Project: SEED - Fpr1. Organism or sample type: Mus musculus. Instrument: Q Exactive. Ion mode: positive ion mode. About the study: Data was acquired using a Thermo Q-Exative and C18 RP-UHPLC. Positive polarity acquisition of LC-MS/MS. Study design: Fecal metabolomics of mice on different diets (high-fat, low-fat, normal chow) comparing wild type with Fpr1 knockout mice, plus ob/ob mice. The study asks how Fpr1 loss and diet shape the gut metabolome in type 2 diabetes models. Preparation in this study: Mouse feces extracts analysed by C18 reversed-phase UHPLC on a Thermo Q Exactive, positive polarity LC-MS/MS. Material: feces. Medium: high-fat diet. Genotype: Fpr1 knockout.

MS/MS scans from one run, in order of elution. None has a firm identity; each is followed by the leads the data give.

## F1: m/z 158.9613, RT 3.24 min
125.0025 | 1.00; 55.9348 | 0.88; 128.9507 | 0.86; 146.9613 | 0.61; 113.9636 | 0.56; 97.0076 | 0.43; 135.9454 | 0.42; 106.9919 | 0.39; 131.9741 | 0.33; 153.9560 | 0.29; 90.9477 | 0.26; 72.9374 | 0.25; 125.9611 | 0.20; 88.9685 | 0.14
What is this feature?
Reads as inorganic or metal-containing ion.

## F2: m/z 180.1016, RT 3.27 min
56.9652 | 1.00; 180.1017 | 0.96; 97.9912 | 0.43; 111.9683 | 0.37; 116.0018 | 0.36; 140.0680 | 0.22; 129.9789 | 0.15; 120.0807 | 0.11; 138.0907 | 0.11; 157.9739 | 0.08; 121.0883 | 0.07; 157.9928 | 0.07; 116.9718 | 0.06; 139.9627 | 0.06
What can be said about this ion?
The ion is C10H14NO2+. A better scan would help confirm this. Some main peaks are unassigned, so the spectrum may be mixed.

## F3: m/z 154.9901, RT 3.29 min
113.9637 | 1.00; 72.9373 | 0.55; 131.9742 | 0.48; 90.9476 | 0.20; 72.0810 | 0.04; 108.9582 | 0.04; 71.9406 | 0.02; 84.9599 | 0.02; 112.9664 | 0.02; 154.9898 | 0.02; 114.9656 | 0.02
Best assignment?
Reads as inorganic or metal-containing ion.

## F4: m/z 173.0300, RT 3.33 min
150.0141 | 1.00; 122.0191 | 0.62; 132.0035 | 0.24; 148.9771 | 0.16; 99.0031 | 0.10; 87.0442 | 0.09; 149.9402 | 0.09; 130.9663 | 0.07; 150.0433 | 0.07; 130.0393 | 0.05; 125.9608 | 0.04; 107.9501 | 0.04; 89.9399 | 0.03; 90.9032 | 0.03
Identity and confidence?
Reads as inorganic or metal-containing ion. A better scan would help confirm this.

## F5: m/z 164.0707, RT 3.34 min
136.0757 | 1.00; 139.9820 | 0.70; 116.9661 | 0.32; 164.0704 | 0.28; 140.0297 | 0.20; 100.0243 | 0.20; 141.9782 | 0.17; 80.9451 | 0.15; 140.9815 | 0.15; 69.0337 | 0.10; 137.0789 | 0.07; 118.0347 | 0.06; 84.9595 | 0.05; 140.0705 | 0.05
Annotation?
The ion is C9H10NO2+. Another ion of the same compound would help confirm this. Some main peaks are unassigned, so the spectrum may be mixed.

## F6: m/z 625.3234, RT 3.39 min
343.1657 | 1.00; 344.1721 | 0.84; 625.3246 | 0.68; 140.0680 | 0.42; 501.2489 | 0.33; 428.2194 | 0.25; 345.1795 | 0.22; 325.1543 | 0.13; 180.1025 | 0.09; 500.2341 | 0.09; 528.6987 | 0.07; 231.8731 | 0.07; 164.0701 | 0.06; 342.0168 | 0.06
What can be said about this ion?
Ion formula probably C33H45N4O8+. This spectrum alone may not be enough to confirm it.
Peaks:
- 164.0701: C9H10NO2+
- 180.1025: C10H14NO2+
- 325.1543: C19H21N2O3+
- 343.1657: C19H23N2O4+
- 344.1721: C19H24N2O4+•
- 345.1795: C19H25N2O4+
- 501.2489: C28H37O8+
- 625.3246: C33H45N4O8+ (precursor)

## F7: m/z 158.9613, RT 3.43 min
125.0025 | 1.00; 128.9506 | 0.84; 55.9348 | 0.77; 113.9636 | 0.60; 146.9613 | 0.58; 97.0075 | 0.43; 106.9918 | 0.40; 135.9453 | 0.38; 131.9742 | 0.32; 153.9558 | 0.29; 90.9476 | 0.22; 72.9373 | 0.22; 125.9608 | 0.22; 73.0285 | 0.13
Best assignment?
Reads as inorganic or metal-containing ion.

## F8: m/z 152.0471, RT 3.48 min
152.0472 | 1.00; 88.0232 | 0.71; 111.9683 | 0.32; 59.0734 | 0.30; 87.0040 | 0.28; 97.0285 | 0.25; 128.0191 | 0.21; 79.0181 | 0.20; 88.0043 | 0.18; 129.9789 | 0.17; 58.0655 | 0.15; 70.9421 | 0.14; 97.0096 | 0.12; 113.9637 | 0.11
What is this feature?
The ion is C6H11KNO+. Another ion of the same compound would help confirm this. Some main peaks are unassigned, so the spectrum may be mixed.

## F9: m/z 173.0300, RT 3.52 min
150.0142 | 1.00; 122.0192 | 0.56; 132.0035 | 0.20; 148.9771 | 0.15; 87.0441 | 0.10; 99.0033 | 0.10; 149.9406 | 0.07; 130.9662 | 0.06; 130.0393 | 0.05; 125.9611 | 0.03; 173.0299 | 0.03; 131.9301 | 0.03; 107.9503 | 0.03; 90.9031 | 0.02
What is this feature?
Reads as inorganic or metal-containing ion. A better scan would help confirm this.

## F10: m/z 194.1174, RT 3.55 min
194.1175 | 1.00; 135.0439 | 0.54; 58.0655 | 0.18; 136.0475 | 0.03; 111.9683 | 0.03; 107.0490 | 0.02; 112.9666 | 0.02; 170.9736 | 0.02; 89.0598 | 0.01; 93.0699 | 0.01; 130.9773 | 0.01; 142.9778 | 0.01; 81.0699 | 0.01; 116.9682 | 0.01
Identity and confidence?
Tentatively (4-carboxyphenyl)methyl-trimethylazanium, C[N+](C)(C)Cc1ccc(C(=O)O)cc1 (C11H16NO2, [M]+).
Possible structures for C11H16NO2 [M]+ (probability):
- (4-carboxyphenyl)methyl-trimethylazanium, C[N+](C)(C)Cc1ccc(C(=O)O)cc1 0.58
- (3-carboxyphenyl)methyl-trimethylazanium, C[N+](C)(C)Cc1cccc(C(=O)O)c1 0.06
- not listed 0.36
Peaks:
- 58.0655: C3H8N+
- 135.0439: C8H7O2+ (C3H9N lost)
- 194.1175: C11H16NO2+ (precursor)

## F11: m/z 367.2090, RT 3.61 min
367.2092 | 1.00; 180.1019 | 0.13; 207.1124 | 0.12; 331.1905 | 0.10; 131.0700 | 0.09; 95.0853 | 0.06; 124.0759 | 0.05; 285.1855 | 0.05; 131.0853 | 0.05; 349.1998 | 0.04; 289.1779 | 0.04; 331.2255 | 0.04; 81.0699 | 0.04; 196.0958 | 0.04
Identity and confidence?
Ion formula probably C18H32NaO6+. A better scan would help confirm this.

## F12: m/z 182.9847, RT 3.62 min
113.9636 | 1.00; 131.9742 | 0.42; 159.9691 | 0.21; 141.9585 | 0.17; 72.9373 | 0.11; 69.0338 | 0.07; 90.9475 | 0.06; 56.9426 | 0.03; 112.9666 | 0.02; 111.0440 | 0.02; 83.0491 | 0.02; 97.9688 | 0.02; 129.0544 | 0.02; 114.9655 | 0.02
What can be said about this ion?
Reads as inorganic or metal-containing ion.

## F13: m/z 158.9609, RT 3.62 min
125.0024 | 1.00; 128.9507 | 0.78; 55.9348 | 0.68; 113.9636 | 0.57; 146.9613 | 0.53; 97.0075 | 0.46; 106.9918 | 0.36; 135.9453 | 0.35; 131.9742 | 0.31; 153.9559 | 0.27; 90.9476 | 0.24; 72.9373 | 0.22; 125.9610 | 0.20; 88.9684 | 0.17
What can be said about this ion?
Reads as inorganic or metal-containing ion.

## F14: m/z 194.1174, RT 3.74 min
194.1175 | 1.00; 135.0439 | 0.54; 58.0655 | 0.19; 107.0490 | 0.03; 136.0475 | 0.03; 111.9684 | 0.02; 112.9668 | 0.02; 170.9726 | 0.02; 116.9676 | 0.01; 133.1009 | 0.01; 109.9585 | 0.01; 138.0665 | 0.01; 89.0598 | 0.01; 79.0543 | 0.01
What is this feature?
Tentatively (4-carboxyphenyl)methyl-trimethylazanium, C[N+](C)(C)Cc1ccc(C(=O)O)cc1 (C11H16NO2, [M]+).
Possible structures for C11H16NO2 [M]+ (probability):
- (4-carboxyphenyl)methyl-trimethylazanium, C[N+](C)(C)Cc1ccc(C(=O)O)cc1 0.58
- (3-carboxyphenyl)methyl-trimethylazanium, C[N+](C)(C)Cc1cccc(C(=O)O)c1 0.06
- not listed 0.36
Peaks:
- 58.0655: C3H8N+
- 107.0490: C7H7O+ (C4H9NO lost)
- 135.0439: C8H7O2+ (C3H9N lost)
- 194.1175: C11H16NO2+ (precursor)

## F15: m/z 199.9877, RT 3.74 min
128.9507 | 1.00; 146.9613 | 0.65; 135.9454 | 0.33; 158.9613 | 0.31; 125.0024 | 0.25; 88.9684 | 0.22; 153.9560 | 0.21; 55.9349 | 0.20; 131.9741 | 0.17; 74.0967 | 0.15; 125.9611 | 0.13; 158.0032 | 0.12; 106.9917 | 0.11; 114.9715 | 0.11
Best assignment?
Reads as inorganic or metal-containing ion.

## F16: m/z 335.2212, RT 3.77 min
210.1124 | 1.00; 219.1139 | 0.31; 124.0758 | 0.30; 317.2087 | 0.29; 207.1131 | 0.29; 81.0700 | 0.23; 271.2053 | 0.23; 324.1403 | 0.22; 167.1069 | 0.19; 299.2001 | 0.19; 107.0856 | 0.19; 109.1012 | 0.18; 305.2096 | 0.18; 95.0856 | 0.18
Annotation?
C20H31O4+; most likely C20H30O4 as [M+H]+. No structure assigned.

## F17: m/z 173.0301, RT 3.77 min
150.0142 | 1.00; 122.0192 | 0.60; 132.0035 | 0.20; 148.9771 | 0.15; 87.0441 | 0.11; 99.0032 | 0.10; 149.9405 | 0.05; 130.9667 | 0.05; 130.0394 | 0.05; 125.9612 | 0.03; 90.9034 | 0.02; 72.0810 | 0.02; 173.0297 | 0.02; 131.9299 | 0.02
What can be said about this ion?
Unassigned.

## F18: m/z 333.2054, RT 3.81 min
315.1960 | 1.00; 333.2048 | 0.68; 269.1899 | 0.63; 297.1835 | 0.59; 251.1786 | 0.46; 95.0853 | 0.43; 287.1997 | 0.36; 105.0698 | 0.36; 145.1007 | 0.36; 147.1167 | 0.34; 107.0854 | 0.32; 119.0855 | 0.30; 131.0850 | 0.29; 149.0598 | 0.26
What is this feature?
C20H29O4+; most likely C20H28O4 as [M+H]+. No structure assigned.
Peaks:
- 95.0853: C7H11+
- 105.0698: C8H9+
- 107.0854: C8H11+
- 119.0855: C9H11+
- 131.0850: C10H11+
- 145.1007: C11H13+
- 147.1167: C11H15+
- 149.0598: C9H9O2+
- 251.1786: C19H23+ (CH6O4 lost)
- 269.1899: C19H25O+ (CH2O2 + H2O lost)
- 287.1997: C19H27O2+ (CH2O2 lost)
- 315.1960: C20H27O3+ (H2O lost)
- 333.2048: C20H29O4+ (precursor)

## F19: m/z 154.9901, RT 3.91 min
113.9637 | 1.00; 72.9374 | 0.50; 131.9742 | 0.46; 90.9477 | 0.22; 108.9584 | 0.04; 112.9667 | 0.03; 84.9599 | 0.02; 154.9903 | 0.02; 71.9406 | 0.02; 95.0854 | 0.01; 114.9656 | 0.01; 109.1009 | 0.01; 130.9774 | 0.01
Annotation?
Reads as inorganic or metal-containing ion.

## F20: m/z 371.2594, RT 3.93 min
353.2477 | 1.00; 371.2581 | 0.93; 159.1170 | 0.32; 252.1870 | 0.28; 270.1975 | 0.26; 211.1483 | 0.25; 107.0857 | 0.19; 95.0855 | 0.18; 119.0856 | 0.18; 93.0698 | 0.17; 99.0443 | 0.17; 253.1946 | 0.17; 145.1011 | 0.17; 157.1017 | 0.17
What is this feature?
Ion formula probably C24H35O3+. A better scan would help confirm this.
Peaks:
- 93.0698: C7H9+
- 95.0855: C7H11+
- 99.0443: C5H7O2+
- 107.0857: C8H11+
- 119.0856: C9H11+
- 145.1011: C11H13+
- 157.1017: C12H13+
- 159.1170: C12H15+
- 211.1483: C16H19+
- 252.1870: C19H24+•
- 253.1946: C19H25+
- 270.1975: C19H26O+•
- 353.2477: C24H33O2+ (H2O lost)
- 371.2581: C24H35O3+ (precursor)

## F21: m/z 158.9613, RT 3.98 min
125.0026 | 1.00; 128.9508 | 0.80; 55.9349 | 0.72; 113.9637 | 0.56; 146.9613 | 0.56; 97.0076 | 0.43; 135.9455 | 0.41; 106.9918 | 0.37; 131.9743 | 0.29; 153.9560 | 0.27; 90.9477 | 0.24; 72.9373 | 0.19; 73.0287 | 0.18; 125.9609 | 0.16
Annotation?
Reads as inorganic or metal-containing ion.

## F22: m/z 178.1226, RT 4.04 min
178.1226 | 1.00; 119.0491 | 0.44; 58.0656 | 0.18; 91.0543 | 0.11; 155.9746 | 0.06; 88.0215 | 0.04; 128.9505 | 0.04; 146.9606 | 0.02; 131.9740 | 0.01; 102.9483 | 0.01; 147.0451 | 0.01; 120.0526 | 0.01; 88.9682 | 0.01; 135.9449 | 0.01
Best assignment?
Likely trimethyl(phenacyl)azanium, C[N+](C)(C)CC(=O)c1ccccc1 (C11H16NO, [M]+). A better scan would help confirm this.
Possible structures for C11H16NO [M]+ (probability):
- trimethyl(phenacyl)azanium, C[N+](C)(C)CC(=O)c1ccccc1 0.72
- not listed 0.28
Peaks:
- 58.0656: C3H8N+ dimethyliminium
- 91.0543: C7H7+ (C4H9NO lost)
- 119.0491: C8H7O+ from *CC(=O)c1ccccc1
- 178.1226: C11H16NO+ (precursor)

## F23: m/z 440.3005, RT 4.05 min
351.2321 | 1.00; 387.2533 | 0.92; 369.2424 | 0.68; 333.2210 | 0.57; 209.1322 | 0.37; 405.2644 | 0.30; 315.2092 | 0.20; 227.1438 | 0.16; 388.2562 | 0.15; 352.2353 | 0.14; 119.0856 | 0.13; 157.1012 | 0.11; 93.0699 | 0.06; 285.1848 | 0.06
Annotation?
C24H42NO6+; most likely C24H38O6 as [M+NH4]+. No structure assigned. Class: Steroids and steroid derivatives.
Possible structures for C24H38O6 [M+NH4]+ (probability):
- CC(CCC(=O)O)C1CCC2C3C(=O)C(O)C4CC(O)CCC4(C)C3CC(O)C12C 0.15
- CC(CCC(=O)O)C1CCC2C3C(O)CC4CC(O)CCC4(C)C3C(=O)C(O)C12C 0.11
- CC(CCC(=O)O)C1CCC2C3C(O)CC4CC(=O)C(O)CC4(C)C3CC(O)C12C 0.05
- not listed 0.69
Peaks:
- 93.0699: C7H9+
- 119.0856: C9H11+
- 157.1012: C12H13+
- 209.1322: C16H17+
- 227.1438: C16H19O+
- 351.2321: C24H31O2+ (H11NO4 lost)
- 369.2424: C24H33O3+ (H9NO3 lost)
- 387.2533: C24H35O4+ (2 H2O + NH3 lost)
- 405.2644: C24H37O5+ (H2O + NH3 lost)

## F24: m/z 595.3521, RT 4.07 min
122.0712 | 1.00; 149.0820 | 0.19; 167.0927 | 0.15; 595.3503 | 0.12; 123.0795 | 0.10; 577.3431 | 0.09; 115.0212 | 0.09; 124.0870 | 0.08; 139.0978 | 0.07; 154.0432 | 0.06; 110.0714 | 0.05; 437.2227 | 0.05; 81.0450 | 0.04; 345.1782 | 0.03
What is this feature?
By mass alone: 167.0927 C7H11N4O+, 149.0820 C7H9N4+, 139.0978 C6H11N4+, 124.0870 C6H10N3+, 122.0712 C6H8N3+, 110.0714 C5H8N3+.

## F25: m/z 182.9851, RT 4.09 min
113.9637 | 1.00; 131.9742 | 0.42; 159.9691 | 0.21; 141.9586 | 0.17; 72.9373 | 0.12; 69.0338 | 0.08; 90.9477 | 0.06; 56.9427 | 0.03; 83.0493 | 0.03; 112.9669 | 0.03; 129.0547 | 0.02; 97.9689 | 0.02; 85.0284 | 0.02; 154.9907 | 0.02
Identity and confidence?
Reads as inorganic or metal-containing ion.

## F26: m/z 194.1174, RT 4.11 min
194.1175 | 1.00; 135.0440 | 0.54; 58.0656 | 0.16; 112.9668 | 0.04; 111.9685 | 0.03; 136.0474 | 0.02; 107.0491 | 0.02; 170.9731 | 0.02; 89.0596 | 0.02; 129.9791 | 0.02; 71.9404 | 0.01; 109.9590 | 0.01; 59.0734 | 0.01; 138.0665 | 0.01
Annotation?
Tentatively (4-carboxyphenyl)methyl-trimethylazanium, C[N+](C)(C)Cc1ccc(C(=O)O)cc1 (C11H16NO2, [M]+).
Possible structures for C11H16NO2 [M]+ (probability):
- (4-carboxyphenyl)methyl-trimethylazanium, C[N+](C)(C)Cc1ccc(C(=O)O)cc1 0.57
- (3-carboxyphenyl)methyl-trimethylazanium, C[N+](C)(C)Cc1cccc(C(=O)O)c1 0.06
- not listed 0.37
Peaks:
- 58.0656: C3H8N+
- 107.0491: C7H7O+ (C4H9NO lost)
- 135.0440: C8H7O2+ (C3H9N lost)
- 194.1175: C11H16NO2+ (precursor)

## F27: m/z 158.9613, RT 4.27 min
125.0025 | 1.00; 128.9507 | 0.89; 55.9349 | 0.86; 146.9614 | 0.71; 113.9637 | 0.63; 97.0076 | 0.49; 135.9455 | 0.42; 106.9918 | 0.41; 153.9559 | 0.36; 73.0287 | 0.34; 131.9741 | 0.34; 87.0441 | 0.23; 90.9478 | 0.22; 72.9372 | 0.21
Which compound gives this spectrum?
Reads as inorganic or metal-containing ion.

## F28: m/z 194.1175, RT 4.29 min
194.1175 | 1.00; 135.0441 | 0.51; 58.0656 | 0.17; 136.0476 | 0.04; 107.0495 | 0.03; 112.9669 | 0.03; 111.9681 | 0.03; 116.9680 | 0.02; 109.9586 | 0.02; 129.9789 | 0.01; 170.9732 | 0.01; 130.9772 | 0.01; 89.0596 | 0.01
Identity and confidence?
Tentatively (4-carboxyphenyl)methyl-trimethylazanium, C[N+](C)(C)Cc1ccc(C(=O)O)cc1 (C11H16NO2, [M]+).
Possible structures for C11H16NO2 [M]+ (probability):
- (4-carboxyphenyl)methyl-trimethylazanium, C[N+](C)(C)Cc1ccc(C(=O)O)cc1 0.57
- (3-carboxyphenyl)methyl-trimethylazanium, C[N+](C)(C)Cc1cccc(C(=O)O)c1 0.06
- not listed 0.37
Peaks:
- 58.0656: C3H8N+
- 107.0495: C7H7O+ (C4H9NO lost)
- 135.0441: C8H7O2+ (C3H9N lost)
- 194.1175: C11H16NO2+ (precursor)

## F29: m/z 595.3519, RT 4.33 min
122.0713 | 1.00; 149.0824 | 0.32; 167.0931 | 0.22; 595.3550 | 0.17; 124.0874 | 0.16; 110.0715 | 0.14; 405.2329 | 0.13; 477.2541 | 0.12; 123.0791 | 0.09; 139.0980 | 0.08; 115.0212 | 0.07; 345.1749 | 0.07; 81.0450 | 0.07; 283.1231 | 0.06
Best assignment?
By mass alone: 149.0824 C7H9N4+, 139.0980 C6H11N4+, 122.0713 C6H8N3+, 110.0715 C5H8N3+, 81.0450 C4H5N2+.
